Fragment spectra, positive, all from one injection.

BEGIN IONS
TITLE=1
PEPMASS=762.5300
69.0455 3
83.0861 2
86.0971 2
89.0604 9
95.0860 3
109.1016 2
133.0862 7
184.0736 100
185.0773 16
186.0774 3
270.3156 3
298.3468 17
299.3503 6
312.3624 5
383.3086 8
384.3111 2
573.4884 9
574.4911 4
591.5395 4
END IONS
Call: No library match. No formula scored well. Fragments with one fitting formula: 133.0862 C6H13O3+, 89.0604 C4H9O2+. RT = 14.5 min

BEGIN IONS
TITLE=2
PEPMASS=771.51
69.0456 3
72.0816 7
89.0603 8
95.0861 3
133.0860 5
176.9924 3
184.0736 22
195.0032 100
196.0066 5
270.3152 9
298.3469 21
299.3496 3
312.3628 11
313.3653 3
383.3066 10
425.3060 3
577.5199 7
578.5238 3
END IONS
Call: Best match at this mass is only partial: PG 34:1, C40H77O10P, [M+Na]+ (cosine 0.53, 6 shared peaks). No formula scored well. Fragments with one fitting formula: 89.0603 C4H9O2+, 72.0816 C4H10N+. RT = 14.6 min

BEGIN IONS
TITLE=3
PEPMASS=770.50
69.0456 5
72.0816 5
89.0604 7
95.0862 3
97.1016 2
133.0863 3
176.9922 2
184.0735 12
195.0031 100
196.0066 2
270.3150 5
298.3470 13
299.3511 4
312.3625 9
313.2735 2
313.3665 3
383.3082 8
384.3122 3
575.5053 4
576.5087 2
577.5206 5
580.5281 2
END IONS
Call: Ion formula probably C40H75NaO10P+. RT = 14.6 min

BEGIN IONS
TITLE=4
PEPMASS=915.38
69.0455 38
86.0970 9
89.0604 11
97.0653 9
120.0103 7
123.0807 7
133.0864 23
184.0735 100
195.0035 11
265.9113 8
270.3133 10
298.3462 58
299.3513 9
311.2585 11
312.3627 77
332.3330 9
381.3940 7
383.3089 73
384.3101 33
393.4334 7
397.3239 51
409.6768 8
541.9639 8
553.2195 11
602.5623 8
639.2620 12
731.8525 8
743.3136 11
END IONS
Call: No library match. No formula scored well. Fragments with one fitting formula: 133.0864 C6H13O3+, 123.0807 C8H11O+, 97.0653 C6H9O+, 89.0604 C4H9O2+, 86.0970 C5H12N+, 69.0455 C3H5N2+. RT = 14.6 min

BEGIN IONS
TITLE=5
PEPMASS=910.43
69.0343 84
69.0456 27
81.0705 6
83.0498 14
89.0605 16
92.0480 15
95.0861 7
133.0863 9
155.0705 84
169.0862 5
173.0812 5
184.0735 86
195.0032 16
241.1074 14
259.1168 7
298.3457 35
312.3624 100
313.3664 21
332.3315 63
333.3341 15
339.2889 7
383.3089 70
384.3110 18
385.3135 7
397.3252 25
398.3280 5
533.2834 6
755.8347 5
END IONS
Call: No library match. No formula scored well. Fragments with one fitting formula: 133.0863 C6H13O3+, 95.0861 C7H11+, 89.0605 C4H9O2+, 83.0498 C5H7O+, 81.0705 C6H9+, 69.0456 C3H5N2+, 69.0343 C4H5O+. RT = 14.6 min

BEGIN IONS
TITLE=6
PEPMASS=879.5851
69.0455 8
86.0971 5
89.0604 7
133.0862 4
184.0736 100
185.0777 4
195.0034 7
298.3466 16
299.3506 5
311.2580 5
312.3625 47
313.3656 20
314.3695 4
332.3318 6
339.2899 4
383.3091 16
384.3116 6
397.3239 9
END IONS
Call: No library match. No formula scored well. Fragments with one fitting formula: 89.0604 C4H9O2+, 86.0971 C5H12N+, 69.0455 C3H5N2+. RT = 14.6 min

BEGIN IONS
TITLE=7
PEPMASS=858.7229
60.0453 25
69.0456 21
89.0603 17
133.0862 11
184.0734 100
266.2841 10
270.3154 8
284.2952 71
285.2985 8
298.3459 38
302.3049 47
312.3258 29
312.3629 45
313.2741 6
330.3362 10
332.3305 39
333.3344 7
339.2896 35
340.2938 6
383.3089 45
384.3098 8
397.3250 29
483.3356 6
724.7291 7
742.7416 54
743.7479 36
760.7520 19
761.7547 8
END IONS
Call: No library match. No formula scored well. Fragments with one fitting formula: 133.0862 C6H13O3+, 89.0603 C4H9O2+, 69.0456 C3H5N2+, 60.0453 C2H6NO+. RT = 14.7 min

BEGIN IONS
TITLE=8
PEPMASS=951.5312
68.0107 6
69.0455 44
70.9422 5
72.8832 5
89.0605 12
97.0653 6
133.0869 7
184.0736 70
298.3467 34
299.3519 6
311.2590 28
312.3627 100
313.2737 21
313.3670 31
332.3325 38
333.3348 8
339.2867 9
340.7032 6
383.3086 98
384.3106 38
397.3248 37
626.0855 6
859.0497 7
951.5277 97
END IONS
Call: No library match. No formula scored well. Fragments with one fitting formula: 133.0869 C6H13O3+, 97.0653 C6H9O+, 89.0605 C4H9O2+, 69.0455 C3H5N2+. RT = 14.7 min

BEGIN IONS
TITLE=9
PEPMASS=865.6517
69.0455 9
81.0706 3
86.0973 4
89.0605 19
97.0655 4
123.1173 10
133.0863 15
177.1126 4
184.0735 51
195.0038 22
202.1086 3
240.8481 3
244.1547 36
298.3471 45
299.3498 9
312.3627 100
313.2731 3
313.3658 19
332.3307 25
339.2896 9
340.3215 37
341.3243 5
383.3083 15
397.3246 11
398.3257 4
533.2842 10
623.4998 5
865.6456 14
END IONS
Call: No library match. No formula scored well. Fragments with one fitting formula: 133.0863 C6H13O3+, 123.1173 C9H15+, 89.0605 C4H9O2+, 69.0455 C3H5N2+. RT = 14.7 min

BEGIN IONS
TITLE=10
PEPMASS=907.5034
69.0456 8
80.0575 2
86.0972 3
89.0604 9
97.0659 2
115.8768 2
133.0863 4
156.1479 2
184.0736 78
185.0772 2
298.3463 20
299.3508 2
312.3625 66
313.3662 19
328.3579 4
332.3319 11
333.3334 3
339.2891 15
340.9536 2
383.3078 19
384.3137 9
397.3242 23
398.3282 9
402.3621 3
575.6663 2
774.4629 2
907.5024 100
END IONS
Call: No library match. No formula scored well. Fragments with one fitting formula: 133.0863 C6H13O3+, 89.0604 C4H9O2+, 69.0456 C3H5N2+. RT = 14.7 min

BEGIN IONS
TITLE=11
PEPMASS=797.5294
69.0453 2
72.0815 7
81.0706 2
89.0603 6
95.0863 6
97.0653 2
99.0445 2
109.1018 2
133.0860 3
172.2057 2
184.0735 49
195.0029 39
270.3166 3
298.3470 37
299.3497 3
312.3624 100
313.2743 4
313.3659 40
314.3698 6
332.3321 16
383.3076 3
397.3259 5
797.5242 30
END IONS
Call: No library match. No formula scored well. Fragments with one fitting formula: 95.0863 C7H11+, 89.0603 C4H9O2+, 72.0815 C4H10N+. RT = 14.7 min

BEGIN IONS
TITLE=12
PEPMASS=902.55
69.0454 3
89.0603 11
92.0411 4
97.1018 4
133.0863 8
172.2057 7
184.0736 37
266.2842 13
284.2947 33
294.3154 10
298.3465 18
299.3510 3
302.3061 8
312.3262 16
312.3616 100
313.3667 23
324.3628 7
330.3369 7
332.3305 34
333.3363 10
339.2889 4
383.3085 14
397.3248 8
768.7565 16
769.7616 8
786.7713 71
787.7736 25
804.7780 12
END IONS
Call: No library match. No formula scored well. Fragments with one fitting formula: 172.2057 C11H26N+, 133.0863 C6H13O3+, 89.0603 C4H9O2+. RT = 14.8 min

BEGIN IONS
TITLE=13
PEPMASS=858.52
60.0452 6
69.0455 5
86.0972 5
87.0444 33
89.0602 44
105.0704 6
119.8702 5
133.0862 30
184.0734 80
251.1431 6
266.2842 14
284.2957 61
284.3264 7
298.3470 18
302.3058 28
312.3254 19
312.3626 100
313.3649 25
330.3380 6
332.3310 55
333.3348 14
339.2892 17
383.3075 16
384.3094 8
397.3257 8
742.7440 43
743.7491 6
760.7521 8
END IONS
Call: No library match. No formula scored well. Fragments with one fitting formula: 133.0862 C6H13O3+, 105.0704 C8H9+, 89.0602 C4H9O2+, 87.0444 C4H7O2+, 60.0452 C2H6NO+. RT = 14.8 min

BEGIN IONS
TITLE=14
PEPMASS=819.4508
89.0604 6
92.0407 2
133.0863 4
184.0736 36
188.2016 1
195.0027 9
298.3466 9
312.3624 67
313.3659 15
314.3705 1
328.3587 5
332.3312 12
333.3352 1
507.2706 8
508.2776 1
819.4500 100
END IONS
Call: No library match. No formula scored well. Fragments with one fitting formula: 133.0863 C6H13O3+, 89.0604 C4H9O2+. RT = 14.9 min

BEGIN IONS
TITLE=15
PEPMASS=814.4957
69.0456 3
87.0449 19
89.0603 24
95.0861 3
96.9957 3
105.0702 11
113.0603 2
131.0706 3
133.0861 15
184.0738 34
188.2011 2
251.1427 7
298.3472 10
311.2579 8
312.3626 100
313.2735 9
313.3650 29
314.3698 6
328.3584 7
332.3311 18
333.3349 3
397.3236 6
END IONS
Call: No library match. No formula scored well. Fragments with one fitting formula: 133.0861 C6H13O3+, 105.0702 C8H9+, 89.0603 C4H9O2+, 87.0449 C4H7O2+. RT = 14.9 min

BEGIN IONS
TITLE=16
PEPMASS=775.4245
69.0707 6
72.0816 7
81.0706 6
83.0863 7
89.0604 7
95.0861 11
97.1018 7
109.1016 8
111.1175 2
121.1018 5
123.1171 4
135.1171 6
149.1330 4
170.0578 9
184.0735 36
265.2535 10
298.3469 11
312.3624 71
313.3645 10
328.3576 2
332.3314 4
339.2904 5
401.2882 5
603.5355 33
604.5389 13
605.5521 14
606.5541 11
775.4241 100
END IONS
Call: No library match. No formula scored well. Fragments with one fitting formula: 149.1330 C11H17+, 135.1171 C10H15+, 123.1171 C9H15+, 121.1018 C9H13+, 109.1016 C8H13+, 97.1018 C7H13+, 95.0861 C7H11+, 89.0604 C4H9O2+, 83.0863 C6H11+, 81.0706 C6H9+, 72.0816 C4H10N+, 69.0707 C5H9+. RT = 14.9 min

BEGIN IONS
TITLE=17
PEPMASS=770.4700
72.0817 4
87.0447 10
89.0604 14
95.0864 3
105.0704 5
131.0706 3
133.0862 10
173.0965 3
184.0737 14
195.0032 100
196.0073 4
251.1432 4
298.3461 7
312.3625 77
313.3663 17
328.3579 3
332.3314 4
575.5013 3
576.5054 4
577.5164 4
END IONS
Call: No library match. No formula scored well. Fragments with one fitting formula: 133.0862 C6H13O3+, 105.0704 C8H9+, 89.0604 C4H9O2+, 87.0447 C4H7O2+. RT = 15.0 min

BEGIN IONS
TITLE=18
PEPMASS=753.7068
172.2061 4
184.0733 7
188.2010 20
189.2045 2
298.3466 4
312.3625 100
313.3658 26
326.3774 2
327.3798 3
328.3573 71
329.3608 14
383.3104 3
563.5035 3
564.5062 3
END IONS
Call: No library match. No formula scored well. RT = 15.0 min

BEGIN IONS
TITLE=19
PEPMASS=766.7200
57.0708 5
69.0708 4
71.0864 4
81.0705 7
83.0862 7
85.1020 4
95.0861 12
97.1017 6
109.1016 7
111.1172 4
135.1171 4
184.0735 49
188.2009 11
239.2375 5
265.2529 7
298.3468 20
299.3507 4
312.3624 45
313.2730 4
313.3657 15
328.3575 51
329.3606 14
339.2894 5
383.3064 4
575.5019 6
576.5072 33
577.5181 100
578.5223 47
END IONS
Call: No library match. No formula scored well. Fragments with one fitting formula: 109.1016 C8H13+, 97.1017 C7H13+, 95.0861 C7H11+, 83.0862 C6H11+, 81.0705 C6H9+. RT = 15.1 min

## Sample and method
Species: Nostoc punctiforme
Acquired on: Q Exactive
Preparation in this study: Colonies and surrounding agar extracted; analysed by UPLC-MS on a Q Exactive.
Strain: ATCC 29133 (PCC 73102)
Genotype: pks2 knockout
Project: Nostoc punctiforme ATCC 29133
